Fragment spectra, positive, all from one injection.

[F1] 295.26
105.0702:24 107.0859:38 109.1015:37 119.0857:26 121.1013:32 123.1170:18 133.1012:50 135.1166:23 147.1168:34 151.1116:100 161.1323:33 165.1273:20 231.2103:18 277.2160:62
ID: No confident match or formula. tR 5.6 min.

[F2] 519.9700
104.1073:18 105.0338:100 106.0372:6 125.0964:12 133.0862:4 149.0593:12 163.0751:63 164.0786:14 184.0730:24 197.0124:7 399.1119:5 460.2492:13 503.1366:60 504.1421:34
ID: By mass alone: 125.0964 C8H13O+, 104.1073 C5H14NO+. Commonly read as 104.1073 (choline), though other structures fit. tR 5.3 min.

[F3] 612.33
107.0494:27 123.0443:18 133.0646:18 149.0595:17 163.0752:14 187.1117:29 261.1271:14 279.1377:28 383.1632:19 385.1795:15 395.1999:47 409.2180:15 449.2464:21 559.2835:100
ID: By mass alone: 123.0443 C7H7O2+, 107.0494 C7H7O+. tR 5.3 min.

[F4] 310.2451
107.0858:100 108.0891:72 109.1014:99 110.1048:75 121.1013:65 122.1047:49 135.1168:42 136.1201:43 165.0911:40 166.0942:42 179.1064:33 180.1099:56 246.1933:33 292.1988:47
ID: By mass alone: 109.1014 C8H13+, 107.0858 C8H11+. tR 5.3 min.

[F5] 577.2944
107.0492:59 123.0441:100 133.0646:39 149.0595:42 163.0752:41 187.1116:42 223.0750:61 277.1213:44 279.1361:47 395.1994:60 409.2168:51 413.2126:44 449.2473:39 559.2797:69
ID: By mass alone: 123.0441 C7H7O2+, 107.0492 C7H7O+. tR 5.2 min.

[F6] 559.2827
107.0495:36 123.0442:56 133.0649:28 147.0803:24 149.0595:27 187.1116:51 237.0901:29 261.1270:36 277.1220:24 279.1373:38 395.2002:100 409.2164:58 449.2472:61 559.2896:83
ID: By mass alone: 123.0442 C7H7O2+, 107.0495 C7H7O+. tR 5.2 min.

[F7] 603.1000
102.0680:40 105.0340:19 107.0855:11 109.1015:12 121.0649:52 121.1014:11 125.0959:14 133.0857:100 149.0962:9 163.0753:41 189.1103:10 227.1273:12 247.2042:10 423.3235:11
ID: By mass alone: 149.0962 C10H13O+, 133.0857 C6H13O3+, 125.0959 C8H13O+, 121.0649 C8H9O+, 109.1015 C8H13+, 107.0855 C8H11+. Commonly read as 133.0857 (polyethylene glycol unit), though other structures fit. tR 5.5 min.

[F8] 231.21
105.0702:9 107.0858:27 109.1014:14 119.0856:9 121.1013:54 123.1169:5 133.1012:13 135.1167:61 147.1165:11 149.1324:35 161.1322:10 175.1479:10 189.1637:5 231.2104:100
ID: By mass alone: 161.1322 C12H17+, 149.1324 C11H17+, 147.1165 C11H15+, 135.1167 C10H15+, 133.1012 C10H13+, 123.1169 C9H15+, 119.0856 C9H11+, 109.1014 C8H13+, 107.0858 C8H11+, 105.0702 C8H9+. tR 5.3 min.

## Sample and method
The study covers: Homo sapiens, Felis catus
Mass spectrometer: qExactive
Extract: 70% methanol swab extract
Method: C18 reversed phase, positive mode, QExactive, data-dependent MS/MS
Project: Fermentation Festival Samples GNPS
